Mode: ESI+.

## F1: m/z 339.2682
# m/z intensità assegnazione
57.0709 149 C4H9+
60.0454 242
69.0708 242 C5H9+
71.0866 177 C5H11+
81.0706 154 C6H9+
83.0863 250 C6H11+
86.0609 457
89.0607 330
95.0864 312 C7H11+
97.1019 140 C7H13+
100.1126 208
101.0603 156
103.0873 305
105.0703 277 C8H9+
109.1016 235 C8H13+
121.1015 90 C9H13+
123.1171 142 C9H15+
256.2635 147
311.0559 155
321.2576 571 C24H33+
322.2606 159
339.2673 999 C24H35O+ precursor
-> Best ion formula, uncertain: C24H35O+. Possibly formed in the source. Estimated probability 0.89. Eluted at 16.8 min.

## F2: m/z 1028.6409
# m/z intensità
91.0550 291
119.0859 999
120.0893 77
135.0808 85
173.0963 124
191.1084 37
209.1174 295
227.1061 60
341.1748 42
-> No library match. No formula scored well. Low-mass fragments fit 135.0808 C9H11O+, 119.0859 C9H11+, 91.0550 C7H7+. Commonly read as 91.0550 (benzyl or tropylium), though other structures fit. Eluted at 17.0 min.

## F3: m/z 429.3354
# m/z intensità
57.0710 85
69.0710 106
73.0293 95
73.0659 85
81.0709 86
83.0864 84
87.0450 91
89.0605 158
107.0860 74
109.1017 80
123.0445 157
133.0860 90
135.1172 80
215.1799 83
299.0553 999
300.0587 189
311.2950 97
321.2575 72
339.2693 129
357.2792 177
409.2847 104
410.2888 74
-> The ion is C28H45O3+. Eluted at 16.7 min.

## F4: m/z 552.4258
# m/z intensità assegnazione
57.0710 401 C4H9+
59.0503 180 C3H7O+
71.0866 481 C5H11+
73.0658 164 C4H9O+
85.1020 370 C6H13+
87.0449 519 C4H7O2+
89.0605 999
100.1129 145 C6H14N+
105.0707 262 C8H9+
133.0863 197
143.0702 140 C7H11O3+
282.2786 376 C18H36NO+
296.2586 218 C18H34NO2+
299.3060 134
337.2525 209
339.2685 255
357.2788 739
358.2825 261
429.3354 367
441.3350 138
550.3467 142
550.6267 223
-> Best ion formula, uncertain: C32H58NO6+. Estimated probability 0.63. Eluted at 16.8 min.

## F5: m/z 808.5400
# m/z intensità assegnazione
57.0346 49 C3H5O+
57.0711 98
59.0503 86 C3H7O+
67.0553 55 C5H7+
69.0709 75 C5H9+
71.0865 217 C5H11+
81.0709 98 C6H9+
83.0864 76 C6H11+
85.1020 108 C6H13+
86.0608 341
87.0449 999 C4H7O2+
89.0606 102 C4H9O2+
93.0707 54 C7H9+
95.0863 95 C7H11+
133.0863 64 C6H13O3+
184.0735 77
247.2053 57 C17H27O+
264.2683 72 C18H34N+
291.2319 56 C19H31O2+
309.2808 50 C20H37O2+
646.3174 47
806.3935 89
-> Best ion formula, uncertain: C41H78NO14+. Estimated probability 0.51. Eluted at 16.6 min.

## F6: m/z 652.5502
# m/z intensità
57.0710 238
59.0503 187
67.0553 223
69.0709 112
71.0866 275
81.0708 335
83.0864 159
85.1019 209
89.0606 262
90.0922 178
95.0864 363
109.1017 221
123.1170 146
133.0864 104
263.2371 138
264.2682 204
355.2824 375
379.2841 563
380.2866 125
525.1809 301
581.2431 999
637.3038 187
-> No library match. No formula scored well. Low-mass fragments fit 133.0864 C6H13O3+, 123.1170 C9H15+, 109.1017 C8H13+, 95.0864 C7H11+, 90.0922 C4H12NO+, 89.0606 C4H9O2+, 85.1019 C6H13+, 83.0864 C6H11+, 81.0708 C6H9+. Commonly read as 89.0606 (polyethylene glycol unit), though other structures fit. Eluted at 16.9 min.

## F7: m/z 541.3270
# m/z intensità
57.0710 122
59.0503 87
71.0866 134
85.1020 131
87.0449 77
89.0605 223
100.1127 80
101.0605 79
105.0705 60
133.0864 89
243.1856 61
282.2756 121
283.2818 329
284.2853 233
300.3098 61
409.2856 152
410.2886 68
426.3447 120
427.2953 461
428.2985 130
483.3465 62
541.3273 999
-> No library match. No formula scored well. Neutral losses: C5H8O4 to 409.2856. Low-mass fragments fit 133.0864 C6H13O3+, 105.0705 C8H9+, 101.0605 C5H9O2+, 100.1127 C6H14N+, 89.0605 C4H9O2+, 87.0449 C4H7O2+, 85.1020 C6H13+. Commonly read as 133.0864 (polyethylene glycol unit), 89.0605 (polyethylene glycol unit), though other structures fit. Eluted at 16.6 min.

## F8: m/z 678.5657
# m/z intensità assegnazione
67.0554 318 C5H7+
69.0710 315 C5H9+
73.0294 282 C3H5O2+
81.0708 576 C6H9+
83.0863 326 C6H11+
87.0449 802 C4H7O2+
89.0605 452
95.0863 607 C7H11+
97.1021 270 C7H13+
109.1018 333 C8H13+
119.0862 264 C9H11+
121.1016 266 C9H13+
123.1173 249 C9H15+
135.1171 248 C10H15+
263.2371 257 C18H31O+
309.2784 297 C20H37O2+
379.2839 999 C23H39O4+
381.2997 904 C23H41O4+
382.3033 264
495.2653 958
551.3281 849
607.3912 294
-> Best ion formula, uncertain: C41H76NO6+. Estimated probability 0.85. Eluted at 17.0 min.

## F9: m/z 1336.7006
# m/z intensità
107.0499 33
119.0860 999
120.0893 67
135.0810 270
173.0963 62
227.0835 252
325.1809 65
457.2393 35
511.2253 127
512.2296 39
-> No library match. No formula scored well. Low-mass fragments fit 135.0810 C9H11O+, 119.0860 C9H11+. Eluted at 16.8 min.

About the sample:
Source: Fusarium fujikuroi
MS platform: Q Exactive
This injection: treatment: conditioned medium of R. solanacearum GMI1000 (ralsolamycin producer); medium: low-nitrogen ICI medium (6 mM NH4NO3); material: culture extract
Study: Fusarium
